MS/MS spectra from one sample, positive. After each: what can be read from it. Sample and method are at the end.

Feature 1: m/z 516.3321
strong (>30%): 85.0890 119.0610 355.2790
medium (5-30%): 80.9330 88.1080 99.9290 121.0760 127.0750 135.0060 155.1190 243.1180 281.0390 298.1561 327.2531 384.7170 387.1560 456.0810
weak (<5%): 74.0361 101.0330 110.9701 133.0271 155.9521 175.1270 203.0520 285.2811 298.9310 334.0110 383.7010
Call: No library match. No formula scored well. Eluted at 43.9 min.

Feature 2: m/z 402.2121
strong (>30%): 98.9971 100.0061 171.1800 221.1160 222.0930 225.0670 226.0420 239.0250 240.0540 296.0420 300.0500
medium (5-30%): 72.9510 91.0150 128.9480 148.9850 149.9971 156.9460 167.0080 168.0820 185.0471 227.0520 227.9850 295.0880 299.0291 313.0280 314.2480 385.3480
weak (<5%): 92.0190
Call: Best ion formula, uncertain: C19H32NO8+. Much of the strong signal is not assigned to this ion. Eluted at 43.9 min.

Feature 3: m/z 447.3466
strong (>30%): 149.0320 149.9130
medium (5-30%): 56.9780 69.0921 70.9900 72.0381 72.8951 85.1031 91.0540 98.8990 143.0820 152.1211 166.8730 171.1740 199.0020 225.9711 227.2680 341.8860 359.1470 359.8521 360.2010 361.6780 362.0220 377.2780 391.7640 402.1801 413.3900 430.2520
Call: Best ion formula, uncertain: C28H47O4+. Much of the strong signal is not assigned to this ion. Eluted at 43.9 min.

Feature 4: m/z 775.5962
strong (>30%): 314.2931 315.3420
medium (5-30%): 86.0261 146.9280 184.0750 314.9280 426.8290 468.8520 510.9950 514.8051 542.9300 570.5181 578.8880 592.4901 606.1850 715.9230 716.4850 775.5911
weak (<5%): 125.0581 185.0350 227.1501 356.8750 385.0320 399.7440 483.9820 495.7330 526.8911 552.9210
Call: Best ion formula, uncertain: C42H84N2O8P+. Much of the strong signal is not assigned to this ion. Eluted at 43.9 min.

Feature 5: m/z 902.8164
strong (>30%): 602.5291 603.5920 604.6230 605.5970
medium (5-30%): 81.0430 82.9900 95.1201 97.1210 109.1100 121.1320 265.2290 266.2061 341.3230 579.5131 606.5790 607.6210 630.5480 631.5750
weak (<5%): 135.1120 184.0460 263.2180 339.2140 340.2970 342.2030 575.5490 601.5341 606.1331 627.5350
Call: Best ion formula, uncertain: C57H108NO6+. Eluted at 43.9 min.

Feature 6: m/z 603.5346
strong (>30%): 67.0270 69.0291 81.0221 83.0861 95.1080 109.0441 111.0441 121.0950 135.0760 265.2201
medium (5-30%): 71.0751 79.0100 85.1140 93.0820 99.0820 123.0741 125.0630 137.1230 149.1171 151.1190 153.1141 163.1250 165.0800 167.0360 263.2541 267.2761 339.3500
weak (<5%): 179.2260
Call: Best ion formula, uncertain: C39H71O4+. Eluted at 44.0 min.

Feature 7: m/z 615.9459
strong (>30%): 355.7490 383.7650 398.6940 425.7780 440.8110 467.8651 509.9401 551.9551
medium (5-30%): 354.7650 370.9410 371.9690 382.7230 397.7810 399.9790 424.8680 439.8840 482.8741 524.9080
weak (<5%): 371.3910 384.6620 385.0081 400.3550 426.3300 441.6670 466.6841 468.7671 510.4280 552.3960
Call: Reads as inorganic or metal-containing ion. Eluted at 44.0 min.

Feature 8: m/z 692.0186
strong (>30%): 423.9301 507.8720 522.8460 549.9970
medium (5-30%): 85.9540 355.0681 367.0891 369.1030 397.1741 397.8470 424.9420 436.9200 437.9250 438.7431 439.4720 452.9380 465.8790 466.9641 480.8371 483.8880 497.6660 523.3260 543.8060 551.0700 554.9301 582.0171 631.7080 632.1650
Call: Reads as inorganic or metal-containing ion. Eluted at 44.0 min.

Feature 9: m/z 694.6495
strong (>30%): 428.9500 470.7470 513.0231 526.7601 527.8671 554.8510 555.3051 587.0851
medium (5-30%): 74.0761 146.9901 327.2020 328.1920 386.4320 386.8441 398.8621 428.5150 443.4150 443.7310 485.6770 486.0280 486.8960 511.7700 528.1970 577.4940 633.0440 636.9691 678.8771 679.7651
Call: Best ion formula, uncertain: C47H84NO2+. Much of the strong signal is not assigned to this ion. Eluted at 44.0 min.

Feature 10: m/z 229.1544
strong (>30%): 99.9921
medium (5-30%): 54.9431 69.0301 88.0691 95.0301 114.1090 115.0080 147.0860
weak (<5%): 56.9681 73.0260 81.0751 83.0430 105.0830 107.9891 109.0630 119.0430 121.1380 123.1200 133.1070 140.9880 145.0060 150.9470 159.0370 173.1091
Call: Best ion formula, uncertain: C11H21N2O3+. This scan alone may not settle the call. Much of the strong signal is not assigned to this ion. Eluted at 44.0 min.

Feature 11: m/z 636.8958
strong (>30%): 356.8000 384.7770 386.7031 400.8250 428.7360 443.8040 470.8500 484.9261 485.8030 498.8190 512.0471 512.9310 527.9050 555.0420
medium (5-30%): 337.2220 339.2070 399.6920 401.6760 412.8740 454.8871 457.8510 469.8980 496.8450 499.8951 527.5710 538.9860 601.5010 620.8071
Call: Reads as inorganic or metal-containing ion. Eluted at 44.0 min.

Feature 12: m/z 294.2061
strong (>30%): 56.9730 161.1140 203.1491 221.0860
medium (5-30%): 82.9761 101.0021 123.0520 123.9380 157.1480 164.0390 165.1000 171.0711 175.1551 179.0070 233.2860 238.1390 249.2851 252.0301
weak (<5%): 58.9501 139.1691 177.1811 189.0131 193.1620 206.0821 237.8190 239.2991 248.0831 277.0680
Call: Best ion formula, uncertain: C17H28NO3+. Much of the strong signal is not assigned to this ion. Eluted at 44.0 min.

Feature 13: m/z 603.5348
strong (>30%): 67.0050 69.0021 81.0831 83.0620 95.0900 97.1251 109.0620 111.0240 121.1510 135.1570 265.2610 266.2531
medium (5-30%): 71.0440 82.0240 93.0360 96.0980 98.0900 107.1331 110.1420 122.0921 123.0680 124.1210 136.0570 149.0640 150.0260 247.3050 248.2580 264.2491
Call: Best ion formula, uncertain: C39H71O4+. Much of the strong signal is not assigned to this ion. Eluted at 44.0 min.

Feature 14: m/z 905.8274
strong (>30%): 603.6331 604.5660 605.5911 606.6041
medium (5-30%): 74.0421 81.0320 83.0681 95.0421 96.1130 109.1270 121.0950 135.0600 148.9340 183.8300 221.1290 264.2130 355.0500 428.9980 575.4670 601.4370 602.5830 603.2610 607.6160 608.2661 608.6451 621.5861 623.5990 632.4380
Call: Best ion formula, uncertain: C56H109N2O6+. Another ion of the same compound would help confirm this. Eluted at 44.0 min.

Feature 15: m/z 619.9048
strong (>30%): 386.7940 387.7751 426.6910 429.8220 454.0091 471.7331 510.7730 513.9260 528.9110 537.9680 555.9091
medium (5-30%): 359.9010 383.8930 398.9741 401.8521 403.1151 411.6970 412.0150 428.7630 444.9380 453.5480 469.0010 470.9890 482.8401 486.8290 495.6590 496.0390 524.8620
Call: Reads as inorganic or metal-containing ion. Eluted at 44.0 min.

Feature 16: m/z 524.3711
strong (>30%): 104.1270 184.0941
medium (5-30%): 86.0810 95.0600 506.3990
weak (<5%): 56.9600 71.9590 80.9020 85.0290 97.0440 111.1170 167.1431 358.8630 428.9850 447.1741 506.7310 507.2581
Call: Best ion formula, uncertain: C26H55NO7P+. This scan alone may not settle the call. Eluted at 44.0 min.

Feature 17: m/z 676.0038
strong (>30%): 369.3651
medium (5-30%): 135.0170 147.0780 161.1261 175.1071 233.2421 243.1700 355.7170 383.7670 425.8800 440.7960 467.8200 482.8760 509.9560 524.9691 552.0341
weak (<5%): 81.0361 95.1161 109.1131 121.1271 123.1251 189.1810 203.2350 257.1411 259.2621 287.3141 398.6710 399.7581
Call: Reads as inorganic or metal-containing ion. This scan alone may not settle the call. Eluted at 44.0 min.

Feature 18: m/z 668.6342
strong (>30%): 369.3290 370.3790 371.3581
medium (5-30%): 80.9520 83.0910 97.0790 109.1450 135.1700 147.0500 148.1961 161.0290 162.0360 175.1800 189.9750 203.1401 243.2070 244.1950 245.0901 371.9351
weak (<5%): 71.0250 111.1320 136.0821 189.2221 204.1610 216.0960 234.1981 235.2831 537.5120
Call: Best ion formula, uncertain: C45H82NO2+. This scan alone may not settle the call. Eluted at 44.0 min.

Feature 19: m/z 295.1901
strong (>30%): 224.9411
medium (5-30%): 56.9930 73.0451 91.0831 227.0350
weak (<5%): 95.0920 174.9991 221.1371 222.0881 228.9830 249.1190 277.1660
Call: Best ion formula, uncertain: C17H27O4+. Another ion of the same compound would help confirm this. Much of the strong signal is not assigned to this ion. Eluted at 44.0 min.

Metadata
Source: Homo sapiens
Mass spectrometer: Orbitrap Eclipse
Material: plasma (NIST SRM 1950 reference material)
Method: MS/MS in quadrupole linear ion trap
Project: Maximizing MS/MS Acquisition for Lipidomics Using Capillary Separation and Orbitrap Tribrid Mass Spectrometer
Tags: lipidomics, nanoLC, tribrid instrument
